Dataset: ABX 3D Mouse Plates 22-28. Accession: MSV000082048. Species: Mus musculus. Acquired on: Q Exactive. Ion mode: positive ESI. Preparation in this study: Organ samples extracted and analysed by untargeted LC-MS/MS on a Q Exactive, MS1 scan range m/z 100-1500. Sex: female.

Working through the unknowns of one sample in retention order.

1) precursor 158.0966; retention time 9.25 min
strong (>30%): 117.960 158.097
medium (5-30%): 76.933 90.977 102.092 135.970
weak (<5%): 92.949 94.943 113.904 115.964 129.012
Reads as inorganic or metal-containing ion. A better scan would help confirm this.

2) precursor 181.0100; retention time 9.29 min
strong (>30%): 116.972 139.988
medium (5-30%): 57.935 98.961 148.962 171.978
Reads as inorganic or metal-containing ion.

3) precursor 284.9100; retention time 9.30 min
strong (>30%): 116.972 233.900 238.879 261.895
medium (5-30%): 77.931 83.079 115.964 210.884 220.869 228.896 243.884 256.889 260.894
Reads as inorganic or metal-containing ion.

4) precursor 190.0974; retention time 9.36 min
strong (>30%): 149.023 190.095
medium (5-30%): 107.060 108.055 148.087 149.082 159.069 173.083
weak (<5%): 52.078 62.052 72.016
Losses from the precursor: C2H2O to 148.087. Small ions: 149.082 C7H9N4+, 148.087 C8H10N3+, 108.055 C5H6N3+, 107.060 C6H7N2+.

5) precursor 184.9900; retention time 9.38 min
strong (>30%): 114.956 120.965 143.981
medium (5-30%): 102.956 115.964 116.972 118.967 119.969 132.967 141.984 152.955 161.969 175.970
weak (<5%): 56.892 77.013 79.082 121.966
Reads as inorganic or metal-containing ion.

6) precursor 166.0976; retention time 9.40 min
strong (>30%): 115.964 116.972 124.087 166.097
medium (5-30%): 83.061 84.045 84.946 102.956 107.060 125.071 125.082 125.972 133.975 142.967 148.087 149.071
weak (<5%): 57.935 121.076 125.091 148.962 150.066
Ion formula C8H12N3O+; adduct and structure open. A better scan would help confirm this.

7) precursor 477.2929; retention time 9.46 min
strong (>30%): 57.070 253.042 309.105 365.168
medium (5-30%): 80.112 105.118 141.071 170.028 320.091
Ion formula probably C28H43FO3P+.
Ranked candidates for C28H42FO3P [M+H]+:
CC(C)(C)c1ccc(OP(=O)(F)Oc2ccc(C(C)(C)C)cc2C(C)(C)C)c(C(C)(C)C)c1 (0.49)
not listed (0.51)
Fragment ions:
57.070 C4H9+
309.105 C16H19FO3P+
365.168 C20H27FO3P+

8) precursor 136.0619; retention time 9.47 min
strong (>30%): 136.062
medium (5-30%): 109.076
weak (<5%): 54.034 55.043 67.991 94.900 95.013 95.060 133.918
Ion formula probably C5H6N5+. A better scan would help confirm this.
